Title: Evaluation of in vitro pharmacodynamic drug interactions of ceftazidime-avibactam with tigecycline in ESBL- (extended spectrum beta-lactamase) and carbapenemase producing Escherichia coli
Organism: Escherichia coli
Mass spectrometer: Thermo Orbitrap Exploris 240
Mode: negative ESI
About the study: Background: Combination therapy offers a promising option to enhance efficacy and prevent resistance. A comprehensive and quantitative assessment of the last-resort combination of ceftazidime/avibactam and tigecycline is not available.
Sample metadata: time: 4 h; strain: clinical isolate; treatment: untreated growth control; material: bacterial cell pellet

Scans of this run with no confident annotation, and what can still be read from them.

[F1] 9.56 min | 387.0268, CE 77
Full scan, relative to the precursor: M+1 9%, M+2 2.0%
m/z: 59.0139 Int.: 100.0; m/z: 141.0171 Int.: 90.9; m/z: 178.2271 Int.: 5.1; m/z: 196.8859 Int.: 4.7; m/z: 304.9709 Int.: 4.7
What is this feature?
Likely salt cluster ion: C10H15O10Na4-. This scan alone may not settle the call.

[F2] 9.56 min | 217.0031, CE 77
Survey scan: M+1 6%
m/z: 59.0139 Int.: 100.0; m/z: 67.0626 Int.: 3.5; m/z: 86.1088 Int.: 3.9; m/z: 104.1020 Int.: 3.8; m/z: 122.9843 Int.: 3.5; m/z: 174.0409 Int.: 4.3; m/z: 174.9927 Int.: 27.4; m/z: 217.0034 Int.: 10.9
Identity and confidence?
Neutral losses: C2H2O to 174.9927. Ranked ion formulas (unconfirmed): C4H11O6P2- 0.23.

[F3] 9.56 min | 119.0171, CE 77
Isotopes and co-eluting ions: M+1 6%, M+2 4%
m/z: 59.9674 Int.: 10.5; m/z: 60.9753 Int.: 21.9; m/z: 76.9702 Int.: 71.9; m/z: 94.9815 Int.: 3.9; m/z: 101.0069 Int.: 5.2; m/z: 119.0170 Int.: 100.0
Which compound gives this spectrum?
Tentative composition C4H7O2S-. Likely class: Sulfonyls.
Annotated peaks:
  60.9753 CHOS-
  76.9702 CHO2S-
  101.0069 C4H5OS-
  119.0170 precursor

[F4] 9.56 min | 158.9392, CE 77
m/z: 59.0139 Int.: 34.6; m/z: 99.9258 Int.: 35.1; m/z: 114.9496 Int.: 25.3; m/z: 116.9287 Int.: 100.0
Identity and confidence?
Reads as inorganic or metal-containing ion.

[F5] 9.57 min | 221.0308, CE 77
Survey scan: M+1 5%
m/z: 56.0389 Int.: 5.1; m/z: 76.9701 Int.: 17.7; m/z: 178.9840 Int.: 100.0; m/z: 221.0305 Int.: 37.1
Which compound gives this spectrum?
Reads as inorganic or metal-containing ion. This scan alone may not settle the call.

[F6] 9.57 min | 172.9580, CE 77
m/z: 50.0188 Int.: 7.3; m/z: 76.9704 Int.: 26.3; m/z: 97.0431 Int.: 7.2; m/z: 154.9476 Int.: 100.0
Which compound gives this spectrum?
Reads as inorganic or metal-containing ion.

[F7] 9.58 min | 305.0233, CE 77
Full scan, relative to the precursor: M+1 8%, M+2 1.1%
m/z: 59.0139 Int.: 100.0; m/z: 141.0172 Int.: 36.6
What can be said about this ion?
Likely salt cluster ion: C8H12O8Na3-. This scan alone may not settle the call.

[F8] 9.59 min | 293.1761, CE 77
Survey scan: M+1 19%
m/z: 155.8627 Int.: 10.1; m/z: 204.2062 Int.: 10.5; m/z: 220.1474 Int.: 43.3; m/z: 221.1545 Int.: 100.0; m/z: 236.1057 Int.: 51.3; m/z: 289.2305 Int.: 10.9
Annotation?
Ranked ion formulas (unconfirmed): C17H25O4- 0.89.

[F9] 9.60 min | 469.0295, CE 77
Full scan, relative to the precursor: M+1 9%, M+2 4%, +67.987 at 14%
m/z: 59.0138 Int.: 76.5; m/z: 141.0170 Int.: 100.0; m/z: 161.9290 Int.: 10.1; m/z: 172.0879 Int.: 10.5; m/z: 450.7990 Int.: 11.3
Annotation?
Likely salt cluster ion: C12H18O12Na5-. This scan alone may not settle the call.

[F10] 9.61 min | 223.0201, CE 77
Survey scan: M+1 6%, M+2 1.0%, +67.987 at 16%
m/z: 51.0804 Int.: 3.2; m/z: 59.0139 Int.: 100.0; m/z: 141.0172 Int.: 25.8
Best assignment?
Likely salt cluster ion: C6H9O6Na2-.

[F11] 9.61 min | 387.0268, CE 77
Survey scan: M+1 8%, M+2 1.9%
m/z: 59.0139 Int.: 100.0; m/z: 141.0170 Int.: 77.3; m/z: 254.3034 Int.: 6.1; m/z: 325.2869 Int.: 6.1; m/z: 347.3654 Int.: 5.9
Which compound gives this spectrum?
Likely salt cluster ion: C10H15O10Na4-.

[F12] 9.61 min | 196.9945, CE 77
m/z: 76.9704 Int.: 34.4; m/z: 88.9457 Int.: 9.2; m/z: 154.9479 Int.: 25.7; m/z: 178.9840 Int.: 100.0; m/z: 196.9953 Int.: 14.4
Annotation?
Reads as inorganic or metal-containing ion. This scan alone may not settle the call.

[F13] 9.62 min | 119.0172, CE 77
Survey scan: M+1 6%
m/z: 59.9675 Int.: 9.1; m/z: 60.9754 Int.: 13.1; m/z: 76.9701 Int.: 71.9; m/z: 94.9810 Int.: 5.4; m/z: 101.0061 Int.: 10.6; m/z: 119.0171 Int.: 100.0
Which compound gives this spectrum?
Tentative composition C4H7O2S-. Likely class: Sulfonyls.
Annotated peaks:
  60.9754 CHOS-
  76.9701 CHO2S-
  101.0061 C4H5OS-
  119.0171 precursor

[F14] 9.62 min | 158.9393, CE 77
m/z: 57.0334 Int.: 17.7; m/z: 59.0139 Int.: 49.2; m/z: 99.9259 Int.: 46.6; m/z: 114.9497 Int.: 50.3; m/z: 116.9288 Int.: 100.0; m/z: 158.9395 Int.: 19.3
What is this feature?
Reads as inorganic or metal-containing ion.

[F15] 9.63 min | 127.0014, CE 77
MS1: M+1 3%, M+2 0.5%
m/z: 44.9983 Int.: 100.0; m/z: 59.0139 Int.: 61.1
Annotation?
Likely salt cluster ion: C3H4O4Na-. This scan alone may not settle the call.

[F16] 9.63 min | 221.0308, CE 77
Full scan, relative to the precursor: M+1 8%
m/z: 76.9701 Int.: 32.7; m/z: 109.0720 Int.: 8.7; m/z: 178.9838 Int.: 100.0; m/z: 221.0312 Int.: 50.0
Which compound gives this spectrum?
Reads as inorganic or metal-containing ion. This scan alone may not settle the call.

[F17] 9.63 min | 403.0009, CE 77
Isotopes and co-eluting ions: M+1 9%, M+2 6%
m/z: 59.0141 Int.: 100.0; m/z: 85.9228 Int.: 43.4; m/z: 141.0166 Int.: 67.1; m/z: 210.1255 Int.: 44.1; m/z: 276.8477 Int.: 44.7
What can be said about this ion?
Likely salt cluster ion: C10H15O10Na3K-. This scan alone may not settle the call.

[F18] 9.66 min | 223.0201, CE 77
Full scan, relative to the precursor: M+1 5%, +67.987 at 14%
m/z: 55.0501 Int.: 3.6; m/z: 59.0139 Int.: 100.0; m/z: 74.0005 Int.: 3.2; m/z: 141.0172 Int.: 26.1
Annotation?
Likely salt cluster ion: C6H9O6Na2-. This scan alone may not settle the call.

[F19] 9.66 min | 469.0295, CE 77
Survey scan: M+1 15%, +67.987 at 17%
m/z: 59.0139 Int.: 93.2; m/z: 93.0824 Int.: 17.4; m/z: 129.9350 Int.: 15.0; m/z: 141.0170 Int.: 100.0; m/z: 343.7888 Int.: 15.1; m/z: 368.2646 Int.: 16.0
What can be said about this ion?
Likely salt cluster ion: C12H18O12Na5-. This scan alone may not settle the call.

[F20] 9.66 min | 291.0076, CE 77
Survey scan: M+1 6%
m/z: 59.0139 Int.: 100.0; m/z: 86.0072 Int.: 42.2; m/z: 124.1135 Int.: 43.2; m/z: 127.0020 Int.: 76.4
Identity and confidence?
Tentative composition C7H14Cl2N2O4P-. Some main peaks are unassigned, so the spectrum may be mixed.

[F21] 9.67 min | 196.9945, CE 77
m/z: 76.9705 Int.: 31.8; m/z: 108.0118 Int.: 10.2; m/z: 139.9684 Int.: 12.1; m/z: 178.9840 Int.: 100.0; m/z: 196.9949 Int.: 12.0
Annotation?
Tentative composition C5H9O4S2-.
Annotated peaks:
  76.9705 CHO2S-
  178.9840 C5H7O3S2-
  196.9949 precursor
Ranked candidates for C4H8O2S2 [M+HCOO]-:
  1,2-dithiane-4,5-diol, OC1CSSCC1O: 11%
  something else: 89%

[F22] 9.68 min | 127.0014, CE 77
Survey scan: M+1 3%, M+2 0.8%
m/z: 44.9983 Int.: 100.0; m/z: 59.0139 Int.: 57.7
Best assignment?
Likely salt cluster ion: C3H4O4Na-. This scan alone may not settle the call.
